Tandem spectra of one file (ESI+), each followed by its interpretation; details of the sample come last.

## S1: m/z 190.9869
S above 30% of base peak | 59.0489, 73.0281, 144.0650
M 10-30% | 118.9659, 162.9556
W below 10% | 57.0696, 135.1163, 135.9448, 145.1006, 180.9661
Mass differences fit C2H4 to 162.9556. Eluted at 444 s.

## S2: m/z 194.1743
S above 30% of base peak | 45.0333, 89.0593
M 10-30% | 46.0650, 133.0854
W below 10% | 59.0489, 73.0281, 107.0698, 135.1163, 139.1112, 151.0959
Best ion formula, uncertain: C9H24NO3+. Eluted at 444 s.
Peaks: 45.0333 C2H5O+; 59.0489 C3H7O+; 73.0281 C3H5O2+; 89.0593 C4H9O2+; 107.0698 C4H11O3+ (loss of C5H13N)

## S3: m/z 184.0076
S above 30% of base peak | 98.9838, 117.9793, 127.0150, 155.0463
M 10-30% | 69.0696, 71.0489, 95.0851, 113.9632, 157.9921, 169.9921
No annotation. Eluted at 444 s.

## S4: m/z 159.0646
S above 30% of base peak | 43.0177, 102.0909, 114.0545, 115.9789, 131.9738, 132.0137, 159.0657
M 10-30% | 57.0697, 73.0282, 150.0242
C7H11O4+; most likely C7H10O4 as [M+H]+. No structure assigned. Eluted at 444 s.

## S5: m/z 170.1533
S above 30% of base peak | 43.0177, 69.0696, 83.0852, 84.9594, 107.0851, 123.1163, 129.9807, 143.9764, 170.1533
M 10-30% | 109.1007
C10H20NO+; most likely C10H16O as [M+NH4]+. No structure assigned. Eluted at 444 s.
Peaks: 43.0177 C2H3O+; 69.0696 C5H9+; 83.0852 C6H11+ (loss of C4H9NO); 107.0851 C8H11+ (loss of C2H9NO); 109.1007 C8H13+ (loss of C2H7NO); 123.1163 C9H15+ (loss of CH5NO); 170.1533 C10H20NO+ precursor

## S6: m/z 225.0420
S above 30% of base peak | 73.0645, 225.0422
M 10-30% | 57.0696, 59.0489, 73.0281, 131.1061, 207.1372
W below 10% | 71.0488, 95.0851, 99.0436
Low-mass fragments fit 99.0436 C5H7O2+, 73.0645 C4H9O+, 73.0281 C3H5O2+, 71.0488 C4H7O+, 59.0489 C3H7O+, 57.0696 C4H9+. Eluted at 445 s.

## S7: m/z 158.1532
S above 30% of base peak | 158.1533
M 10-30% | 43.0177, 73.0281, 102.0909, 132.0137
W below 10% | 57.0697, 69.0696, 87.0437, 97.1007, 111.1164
C9H20NO+; most likely C9H19NO as [M+H]+. No structure assigned. Eluted at 445 s.
Peaks: 43.0177 C2H3O+; 57.0697 C4H9+; 69.0696 C5H9+ (loss of C4H11NO); 97.1007 C7H13+ (loss of C2H7NO); 102.0909 C5H12NO+ (loss of C4H8); 111.1164 C8H15+ (loss of CH5NO); 158.1533 C9H20NO+ precursor

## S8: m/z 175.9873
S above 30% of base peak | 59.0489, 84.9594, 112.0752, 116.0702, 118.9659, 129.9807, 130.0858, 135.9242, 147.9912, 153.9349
No confident match or formula. Eluted at 445 s.

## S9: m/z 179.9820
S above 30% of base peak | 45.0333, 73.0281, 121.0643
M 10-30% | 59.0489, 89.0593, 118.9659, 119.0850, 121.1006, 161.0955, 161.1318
No confident match or formula. Eluted at 445 s.

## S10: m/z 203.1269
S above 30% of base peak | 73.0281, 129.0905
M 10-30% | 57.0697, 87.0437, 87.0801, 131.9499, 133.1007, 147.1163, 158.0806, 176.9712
C10H19O4+; most likely C10H18O4 as [M+H]+. No structure assigned. Eluted at 445 s.
Peaks: 57.0697 C4H9+; 73.0281 C3H5O2+; 87.0437 C4H7O2+; 87.0801 C5H11O+; 129.0905 C7H13O2+ (loss of C3H6O2)

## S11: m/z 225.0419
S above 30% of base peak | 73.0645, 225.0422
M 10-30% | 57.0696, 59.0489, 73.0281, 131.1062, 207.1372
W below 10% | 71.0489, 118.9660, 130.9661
Low-mass fragments fit 73.0645 C4H9O+, 73.0281 C3H5O2+, 71.0489 C4H7O+, 59.0489 C3H7O+, 57.0696 C4H9+. Formula candidates: C7H13O6S+, score 0.40; C10H10ClN2O2+, score 0.10. Eluted at 446 s.

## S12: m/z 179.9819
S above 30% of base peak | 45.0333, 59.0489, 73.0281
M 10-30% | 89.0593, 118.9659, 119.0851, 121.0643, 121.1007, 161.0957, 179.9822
Unknown. Eluted at 446 s.

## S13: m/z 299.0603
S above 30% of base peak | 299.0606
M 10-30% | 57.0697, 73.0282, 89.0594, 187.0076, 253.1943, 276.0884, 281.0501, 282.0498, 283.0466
Mass differences fit H2O to 281.0501. Low-mass fragments fit 89.0594 C4H9O2+, 73.0282 C3H5O2+, 57.0697 C4H9+. Possible markers: 89.0594 (polyethylene glycol unit). Eluted at 446 s.

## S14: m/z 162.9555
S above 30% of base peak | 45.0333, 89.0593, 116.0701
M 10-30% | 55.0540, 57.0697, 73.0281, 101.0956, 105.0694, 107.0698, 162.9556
Unknown. Eluted at 447 s.

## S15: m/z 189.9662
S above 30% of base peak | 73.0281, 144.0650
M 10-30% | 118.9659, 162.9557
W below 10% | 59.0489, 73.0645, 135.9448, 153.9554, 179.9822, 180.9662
Likely inorganic or metal-containing ion. Eluted at 447 s.

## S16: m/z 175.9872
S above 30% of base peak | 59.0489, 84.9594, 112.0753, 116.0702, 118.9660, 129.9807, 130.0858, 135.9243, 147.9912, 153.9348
No confident match or formula. Eluted at 447 s.

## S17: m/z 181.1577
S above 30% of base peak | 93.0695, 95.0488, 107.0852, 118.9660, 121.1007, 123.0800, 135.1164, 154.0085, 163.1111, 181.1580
C12H21O+; most likely C12H20O as [M+H]+. No structure assigned. Eluted at 448 s.
Peaks: 93.0695 C7H9+ (loss of C5H12O); 95.0488 C6H7O+ (loss of C6H14); 107.0852 C8H11+ (loss of C4H10O); 121.1007 C9H13+ (loss of C3H8O); 123.0800 C8H11O+ (loss of C4H10); 135.1164 C10H15+ (loss of C2H6O); 181.1580 C12H21O+ precursor

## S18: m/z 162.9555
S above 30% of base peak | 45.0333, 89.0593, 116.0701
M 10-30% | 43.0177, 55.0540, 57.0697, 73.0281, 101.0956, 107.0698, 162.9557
Not annotated. Eluted at 448 s.

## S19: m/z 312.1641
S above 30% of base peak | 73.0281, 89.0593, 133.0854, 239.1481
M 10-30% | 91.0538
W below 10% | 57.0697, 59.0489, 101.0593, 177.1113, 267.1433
C12H26NO8+; most likely C12H22O8 as [M+NH4]+. No structure assigned. Eluted at 448 s.
Ranked candidates for C12H22O8 [M+NH4]+: 14% O=COCCOCCOCCOCCOCCOC=O (in silico); 7% O=C(O)CCOCCOCCOCCOCCC(=O)O; 79% not listed
Peaks: 57.0697 C4H9+; 59.0489 C3H7O+; 73.0281 C3H5O2+; 89.0593 C4H9O2+; 91.0538 C7H7+; 101.0593 C5H9O2+; 133.0854 C6H13O3+; 177.1113 C8H17O4+; 239.1481 C10H23O6+ (loss of C2H3NO2); 267.1433 C11H23O7+ (loss of CH3NO)

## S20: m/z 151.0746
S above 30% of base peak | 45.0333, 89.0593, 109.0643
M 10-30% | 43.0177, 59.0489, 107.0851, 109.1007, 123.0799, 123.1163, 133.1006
C9H11O2+; most likely C9H10O2 as [M+H]+. No structure assigned. Eluted at 449 s.
Ranked candidates for C9H10O2 [M+H]+: 4% p-Tolyl acetate, CC(=O)Oc1ccc(C)cc1; 4% Acetoanisole, COc1ccc(C(C)=O)cc1; 4% o-Tolyl acetate, CC(=O)Oc1ccccc1C; 88% not listed
Peaks: 43.0177 C2H3O+; 45.0333 C2H5O+; 59.0489 C3H7O+ (loss of C6H4O); 107.0851 C8H11+ (loss of CO2); 109.0643 C7H9O+ (loss of C2H2O); 123.0799 C8H11O+ (loss of CO)

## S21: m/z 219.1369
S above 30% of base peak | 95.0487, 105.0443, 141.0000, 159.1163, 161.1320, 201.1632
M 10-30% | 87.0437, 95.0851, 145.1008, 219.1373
C14H19O2+; most likely C14H18O2 as [M+H]+. No structure assigned. Eluted at 449 s.
Peaks: 87.0437 C4H7O2+; 95.0487 C6H7O+; 95.0851 C7H11+; 145.1008 C11H13+ (loss of C3H6O2); 159.1163 C12H15+ (loss of C2H4O2); 161.1320 C12H17+ (loss of C2H2O2); 219.1373 C14H19O2+ precursor

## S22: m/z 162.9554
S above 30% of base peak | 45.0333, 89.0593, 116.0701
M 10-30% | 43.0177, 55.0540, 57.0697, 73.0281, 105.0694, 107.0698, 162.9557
Unknown. Eluted at 449 s.

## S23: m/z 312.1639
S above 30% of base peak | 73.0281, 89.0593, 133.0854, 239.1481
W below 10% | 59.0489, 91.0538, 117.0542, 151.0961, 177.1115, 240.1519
C12H26NO8+; most likely C12H22O8 as [M+NH4]+. No structure assigned. Eluted at 449 s.
Ranked candidates for C12H22O8 [M+NH4]+: 14% O=COCCOCCOCCOCCOCCOC=O (in silico); 7% O=C(O)CCOCCOCCOCCOCCC(=O)O; 79% not listed
Peaks: 59.0489 C3H7O+; 73.0281 C3H5O2+; 89.0593 C4H9O2+; 91.0538 C7H7+; 117.0542 C5H9O3+; 133.0854 C6H13O3+; 151.0961 C6H15O4+; 177.1115 C8H17O4+; 239.1481 C10H23O6+ (loss of C2H3NO2)

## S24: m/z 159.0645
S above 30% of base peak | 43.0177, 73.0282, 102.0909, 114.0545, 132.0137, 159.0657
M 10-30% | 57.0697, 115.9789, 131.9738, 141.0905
C7H11O4+; most likely C7H10O4 as [M+H]+. No structure assigned. Eluted at 449 s.

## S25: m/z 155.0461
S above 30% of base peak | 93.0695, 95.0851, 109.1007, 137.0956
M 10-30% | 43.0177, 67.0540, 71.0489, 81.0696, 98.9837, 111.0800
Best ion formula, uncertain: C4H12O4P+. This spectrum alone may not be enough to confirm it. Much of the strong signal is not assigned to this ion. Eluted at 449 s.

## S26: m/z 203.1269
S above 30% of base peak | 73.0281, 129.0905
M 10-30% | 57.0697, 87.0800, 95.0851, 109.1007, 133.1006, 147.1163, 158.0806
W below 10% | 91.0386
C10H19O4+; most likely C10H18O4 as [M+H]+. No structure assigned. Eluted at 449 s.
Peaks: 57.0697 C4H9+; 73.0281 C3H5O2+; 87.0800 C5H11O+; 91.0386 C3H7O3+; 95.0851 C7H11+; 109.1007 C8H13+ (loss of C2H6O4); 129.0905 C7H13O2+ (loss of C3H6O2)

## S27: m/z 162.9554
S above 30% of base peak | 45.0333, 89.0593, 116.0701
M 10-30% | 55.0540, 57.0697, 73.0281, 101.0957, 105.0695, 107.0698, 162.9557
No confident match or formula. Eluted at 450 s.

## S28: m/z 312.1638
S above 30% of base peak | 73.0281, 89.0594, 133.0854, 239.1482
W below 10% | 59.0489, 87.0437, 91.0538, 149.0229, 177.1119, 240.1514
C12H26NO8+; most likely C12H22O8 as [M+NH4]+. No structure assigned. Eluted at 450 s.
Ranked candidates for C12H22O8 [M+NH4]+: 14% O=COCCOCCOCCOCCOCCOC=O (in silico); 7% O=C(O)CCOCCOCCOCCOCCC(=O)O; 79% not listed
Peaks: 59.0489 C3H7O+; 73.0281 C3H5O2+; 87.0437 C4H7O2+; 89.0594 C4H9O2+; 91.0538 C7H7+; 133.0854 C6H13O3+; 149.0229 C8H5O3+; 177.1119 C8H17O4+; 239.1482 C10H23O6+ (loss of C2H3NO2)

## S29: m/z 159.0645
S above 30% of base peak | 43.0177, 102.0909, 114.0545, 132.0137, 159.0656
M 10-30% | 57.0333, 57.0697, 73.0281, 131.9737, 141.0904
C7H11O4+; most likely C7H10O4 as [M+H]+. No structure assigned. Eluted at 450 s.

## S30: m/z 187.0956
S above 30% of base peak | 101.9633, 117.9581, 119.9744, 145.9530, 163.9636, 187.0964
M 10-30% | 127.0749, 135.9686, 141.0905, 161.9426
Ion formula C9H15O4+; adduct and structure open. Another ion of the same compound would help confirm this. Much of the strong signal is not assigned to this ion. Eluted at 450 s.

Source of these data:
Source: Archangium primigenium
Acquired on: Orbitrap Fusion
Sample metadata: method: Orbitrap Fusion
Dataset: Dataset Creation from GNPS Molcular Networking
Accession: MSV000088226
